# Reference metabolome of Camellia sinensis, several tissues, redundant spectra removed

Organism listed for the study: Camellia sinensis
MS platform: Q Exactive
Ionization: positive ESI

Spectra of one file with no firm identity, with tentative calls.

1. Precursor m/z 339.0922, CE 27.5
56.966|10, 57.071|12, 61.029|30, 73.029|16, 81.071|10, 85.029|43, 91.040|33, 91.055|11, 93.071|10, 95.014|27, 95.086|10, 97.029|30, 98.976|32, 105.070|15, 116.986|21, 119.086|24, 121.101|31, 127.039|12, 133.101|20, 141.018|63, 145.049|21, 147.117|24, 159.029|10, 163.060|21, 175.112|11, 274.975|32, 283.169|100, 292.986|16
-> Neutral losses: C6H8O6 to 163.060, C6H12O6 to 159.029. Fragments: 141.018 C6H5O4+, 91.040 C3H7O3+, 85.029 C4H5O2+. Ion formula probably C12H19O11+.

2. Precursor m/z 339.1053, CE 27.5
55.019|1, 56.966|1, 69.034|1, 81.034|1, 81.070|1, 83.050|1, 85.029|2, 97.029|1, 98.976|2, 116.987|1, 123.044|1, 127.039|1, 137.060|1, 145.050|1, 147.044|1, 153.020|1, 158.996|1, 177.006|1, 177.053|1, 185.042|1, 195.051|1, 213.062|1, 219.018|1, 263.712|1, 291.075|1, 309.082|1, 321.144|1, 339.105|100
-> Neutral losses: C6H10O5 to 177.053. C14H20NaO8+; most likely C14H20O8 as [M+Na]+. No structure assigned.
Structure candidates for C14H20O8 [M+Na]+, most likely first: 0.05 COc1ccccc1OC1OC(CO)C(O)C(O)C(O)C1O | 0.04 2-Hydroxy-4-(2-hydroxyethyl)phenyl-beta-D-glucopyranoside, OCCc1ccc(OC2OC(CO)C(O)C(O)C2O)c(O)c1 | 0.04 Cimidahurinine, OCCc1ccc(O)c(OC2OC(CO)C(O)C(O)C2O)c1 | 0.87 none of these

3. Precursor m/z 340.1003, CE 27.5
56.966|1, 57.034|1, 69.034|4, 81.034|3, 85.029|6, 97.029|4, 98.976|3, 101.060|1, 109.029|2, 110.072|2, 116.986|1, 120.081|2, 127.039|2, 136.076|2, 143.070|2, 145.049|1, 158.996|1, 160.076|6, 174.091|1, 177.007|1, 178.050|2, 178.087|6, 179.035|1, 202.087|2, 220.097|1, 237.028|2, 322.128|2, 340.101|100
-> By mass alone: 143.070 C7H11O3+, 127.039 C6H7O3+, 120.081 C8H10N+, 110.072 C5H8N3+, 109.029 C6H5O2+, 97.029 C5H5O2+, 85.029 C4H5O2+, 81.034 C5H5O+. Ranked ion formulas (unconfirmed): C13H19NNaO8+, score 0.31. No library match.

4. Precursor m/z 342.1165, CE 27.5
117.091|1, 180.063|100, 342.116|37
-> Neutral losses: C6H10O5 to 180.063. Ion formula probably C13H21NNaO8+.

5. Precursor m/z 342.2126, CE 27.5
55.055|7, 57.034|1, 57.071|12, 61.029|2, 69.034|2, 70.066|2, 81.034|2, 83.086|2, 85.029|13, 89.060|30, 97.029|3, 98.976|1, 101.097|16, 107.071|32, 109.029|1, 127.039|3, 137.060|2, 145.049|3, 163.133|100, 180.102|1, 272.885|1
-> [M+NH4]+ of C14H28O8; probably CCCCOCCOCCOC1OC(CO)C(O)C(O)C1O or a near isomer. Class: Organooxygen compounds.
Structure candidates for C14H28O8 [M+NH4]+, most likely first: 0.74 CCCCOCCOCCOC1OC(CO)C(O)C(O)C1O | 0.26 none of these

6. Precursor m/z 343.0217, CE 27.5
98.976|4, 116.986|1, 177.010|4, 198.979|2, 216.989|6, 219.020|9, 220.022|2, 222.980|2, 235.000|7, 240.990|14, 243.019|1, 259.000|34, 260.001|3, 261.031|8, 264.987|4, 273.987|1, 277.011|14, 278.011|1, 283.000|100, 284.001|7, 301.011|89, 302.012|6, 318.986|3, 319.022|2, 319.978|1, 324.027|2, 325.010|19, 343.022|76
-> Likely metal adduct ion.

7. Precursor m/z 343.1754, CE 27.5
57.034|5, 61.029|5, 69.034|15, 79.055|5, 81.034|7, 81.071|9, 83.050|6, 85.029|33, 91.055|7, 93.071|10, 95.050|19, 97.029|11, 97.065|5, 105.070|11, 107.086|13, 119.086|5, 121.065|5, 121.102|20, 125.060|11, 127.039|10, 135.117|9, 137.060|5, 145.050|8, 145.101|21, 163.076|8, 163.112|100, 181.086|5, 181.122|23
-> Neutral losses: C6H10O5 to 181.122, C6H12O6 to 163.112. C17H27O7+; most likely C17H26O7 as [M+H]+. No structure assigned.
Structure candidates for C17H26O7 [M+H]+, most likely first: 0.13 Jasmolone glucoside, CCC=CCC1=C(C)C(OC2OC(CO)C(O)C(O)C2O)CC1=O | 0.87 none of these

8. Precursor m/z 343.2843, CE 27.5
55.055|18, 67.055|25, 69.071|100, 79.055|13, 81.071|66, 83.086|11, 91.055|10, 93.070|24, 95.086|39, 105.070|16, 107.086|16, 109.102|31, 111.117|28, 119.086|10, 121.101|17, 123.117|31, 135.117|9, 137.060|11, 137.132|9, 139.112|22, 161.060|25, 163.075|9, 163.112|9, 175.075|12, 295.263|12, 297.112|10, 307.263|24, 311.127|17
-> Neutral losses: 2 H2O to 307.263. C20H39O4+; most likely C20H38O4 as [M+H]+. No structure assigned.

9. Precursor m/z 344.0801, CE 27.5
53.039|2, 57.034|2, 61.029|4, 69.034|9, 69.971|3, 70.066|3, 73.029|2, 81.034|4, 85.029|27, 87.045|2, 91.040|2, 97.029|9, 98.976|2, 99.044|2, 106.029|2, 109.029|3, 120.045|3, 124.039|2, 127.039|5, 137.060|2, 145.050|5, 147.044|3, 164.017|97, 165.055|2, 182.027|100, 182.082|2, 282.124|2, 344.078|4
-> Neutral losses: C6H10O5 to 182.027, C6H12O6 to 164.017. C14H18NO7S+; most likely C14H17NO7S as [M+H]+. No structure assigned.

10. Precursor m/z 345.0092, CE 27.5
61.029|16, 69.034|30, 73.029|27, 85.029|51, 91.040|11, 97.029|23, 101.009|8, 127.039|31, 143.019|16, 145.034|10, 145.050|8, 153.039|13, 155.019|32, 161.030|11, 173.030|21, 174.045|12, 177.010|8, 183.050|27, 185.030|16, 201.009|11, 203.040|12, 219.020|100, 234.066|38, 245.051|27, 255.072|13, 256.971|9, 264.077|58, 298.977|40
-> By mass alone: 127.039 C6H7O3+, 97.029 C5H5O2+, 91.040 C3H7O3+, 85.029 C4H5O2+. No confident formula. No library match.

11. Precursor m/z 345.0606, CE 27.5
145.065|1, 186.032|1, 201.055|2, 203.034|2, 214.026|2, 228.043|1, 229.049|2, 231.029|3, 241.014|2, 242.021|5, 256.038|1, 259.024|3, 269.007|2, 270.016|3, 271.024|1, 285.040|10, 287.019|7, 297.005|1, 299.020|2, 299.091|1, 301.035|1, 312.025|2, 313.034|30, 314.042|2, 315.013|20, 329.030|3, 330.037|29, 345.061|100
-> Neutral losses: CH4O to 313.034, C2H4O2 to 285.040. Tentatively COc1cc2c(=O)oc3c(OC)c(O)cc4c(=O)oc(c1OC)c2c34 or a related isomer (C17H12O8, [M+H]+).
Structure candidates for C17H12O8 [M+H]+, most likely first: 0.37 COc1cc2c(=O)oc3c(OC)c(O)cc4c(=O)oc(c1OC)c2c34 | 0.13 COc1c(OC)c2oc(=O)c3cc(O)c(O)c4oc(=O)c(c1C)c2c43 | 0.10 COc1cc2c(=O)oc3c(OC)c(OC)cc4c(=O)oc(c1O)c2c34 | 0.03 COc1cc2oc(=O)c3c(OC)c(O)cc4oc(=O)c(c1OC)c2c43 | 0.37 none of these

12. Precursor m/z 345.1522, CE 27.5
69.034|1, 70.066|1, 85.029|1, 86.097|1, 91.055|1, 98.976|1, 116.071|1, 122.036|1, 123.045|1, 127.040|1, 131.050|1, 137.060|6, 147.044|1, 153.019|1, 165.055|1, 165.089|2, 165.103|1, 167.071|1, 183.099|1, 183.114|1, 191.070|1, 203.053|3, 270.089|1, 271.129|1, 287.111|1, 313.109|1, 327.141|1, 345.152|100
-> Neutral losses: H2O to 327.141, C6H10O5 to 183.099, C6H12O6 to 165.089. By mass alone: 165.103 C9H13N2O+, 123.045 C7H7O2+, 116.071 C5H10NO2+, 91.055 C7H7+, 86.097 C5H12N+, 85.029 C4H5O2+, 70.066 C4H8N+. No confident formula. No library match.

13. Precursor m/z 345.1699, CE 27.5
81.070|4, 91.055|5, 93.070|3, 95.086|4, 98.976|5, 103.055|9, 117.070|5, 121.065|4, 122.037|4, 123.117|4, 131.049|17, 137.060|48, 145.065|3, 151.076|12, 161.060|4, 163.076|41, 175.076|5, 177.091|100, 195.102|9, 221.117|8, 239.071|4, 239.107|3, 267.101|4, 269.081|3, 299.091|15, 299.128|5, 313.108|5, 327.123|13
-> C20H25O5+; most likely C20H24O5 as [M+H]+. No structure assigned.

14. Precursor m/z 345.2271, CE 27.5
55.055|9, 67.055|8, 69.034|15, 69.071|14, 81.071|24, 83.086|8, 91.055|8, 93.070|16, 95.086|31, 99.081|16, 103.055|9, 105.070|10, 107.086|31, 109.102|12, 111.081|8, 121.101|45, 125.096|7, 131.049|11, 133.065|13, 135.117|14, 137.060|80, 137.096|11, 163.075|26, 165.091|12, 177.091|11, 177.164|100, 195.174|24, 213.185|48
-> Neutral losses: C5H8O4 to 213.185. Peaks explained: 177.164 C13H21+, 137.060 C8H9O2+. C18H33O6+; most likely C18H32O6 as [M+H]+. No structure assigned.

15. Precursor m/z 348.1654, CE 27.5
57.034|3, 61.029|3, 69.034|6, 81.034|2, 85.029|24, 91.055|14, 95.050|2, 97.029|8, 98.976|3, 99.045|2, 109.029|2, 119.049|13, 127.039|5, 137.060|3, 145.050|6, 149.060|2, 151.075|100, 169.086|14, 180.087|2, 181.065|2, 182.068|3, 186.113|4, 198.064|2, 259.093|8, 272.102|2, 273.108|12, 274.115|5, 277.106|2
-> [M+NH4]+ of C15H22O8; probably COc1cc(CCO)ccc1OC1OC(CO)C(O)C(O)C1O or a near isomer. Class: Organooxygen compounds.
Structure candidates for C15H22O8 [M+NH4]+, most likely first: 0.11 COc1cc(CCO)ccc1OC1OC(CO)C(O)C(O)C1O | 0.08 COc1cc(CCOC2OC(CO)C(O)C(O)C2O)ccc1O | 0.03 COc1ccc(CCO)cc1OC1OC(CO)C(O)C(O)C1O (in silico) | 0.78 none of these
